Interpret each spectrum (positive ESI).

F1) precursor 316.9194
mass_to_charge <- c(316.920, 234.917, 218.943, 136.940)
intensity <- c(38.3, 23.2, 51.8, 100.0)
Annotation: Reads as salt cluster ion (C4H9O8PNaK2+). Estimated probability 0.97. tR 26 s.

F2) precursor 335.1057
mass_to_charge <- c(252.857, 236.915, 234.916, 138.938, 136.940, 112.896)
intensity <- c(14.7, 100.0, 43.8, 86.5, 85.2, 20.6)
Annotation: Best ion formula, uncertain: C16H19N2O4S+. Much of the strong signal is not assigned to this ion. tR 21 s.

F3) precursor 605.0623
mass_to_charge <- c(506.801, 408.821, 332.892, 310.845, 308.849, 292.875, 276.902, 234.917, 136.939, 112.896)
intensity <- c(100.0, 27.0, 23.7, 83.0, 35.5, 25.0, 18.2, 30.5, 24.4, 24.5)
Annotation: Reads as inorganic or metal-containing ion. Estimated probability 0.80. tR 22 s.

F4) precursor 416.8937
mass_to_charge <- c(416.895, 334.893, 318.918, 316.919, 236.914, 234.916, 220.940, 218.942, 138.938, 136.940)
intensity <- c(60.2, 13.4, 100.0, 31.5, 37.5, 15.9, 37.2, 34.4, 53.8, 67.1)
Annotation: Reads as inorganic or metal-containing ion. Estimated probability 0.80. tR 24 s.

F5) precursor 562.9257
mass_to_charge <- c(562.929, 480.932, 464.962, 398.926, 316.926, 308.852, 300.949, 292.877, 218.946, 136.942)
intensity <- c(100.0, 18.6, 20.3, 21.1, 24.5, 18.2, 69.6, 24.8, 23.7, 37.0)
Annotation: Reads as inorganic or metal-containing ion. Estimated probability 0.80. tR 28 s.

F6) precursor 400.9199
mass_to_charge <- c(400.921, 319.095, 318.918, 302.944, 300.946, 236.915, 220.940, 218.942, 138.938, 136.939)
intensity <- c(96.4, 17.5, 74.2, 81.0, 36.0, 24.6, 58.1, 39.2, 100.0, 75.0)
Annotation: Reads as inorganic or metal-containing ion. Estimated probability 0.80. tR 24 s.

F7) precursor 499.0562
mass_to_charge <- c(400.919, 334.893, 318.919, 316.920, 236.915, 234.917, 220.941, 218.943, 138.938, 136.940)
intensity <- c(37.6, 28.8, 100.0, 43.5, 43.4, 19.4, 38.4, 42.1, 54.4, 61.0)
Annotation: Reads as inorganic or metal-containing ion. Estimated probability 0.80. tR 22 s.

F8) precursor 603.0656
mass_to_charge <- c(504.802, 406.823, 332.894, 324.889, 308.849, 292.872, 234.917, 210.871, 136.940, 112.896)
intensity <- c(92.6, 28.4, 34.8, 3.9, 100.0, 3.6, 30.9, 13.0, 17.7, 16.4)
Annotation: Reads as inorganic or metal-containing ion. Estimated probability 0.80. tR 22 s.

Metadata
This injection: run type: pooled QC
Study: Metabolomics Workbench ST000819 - GNPS - Looking for changes in lipid levels with knock out of ACADM (shACADM) (part II)
Tags: Metabolomics Workbench, ST000819, MS analysis
MassIVE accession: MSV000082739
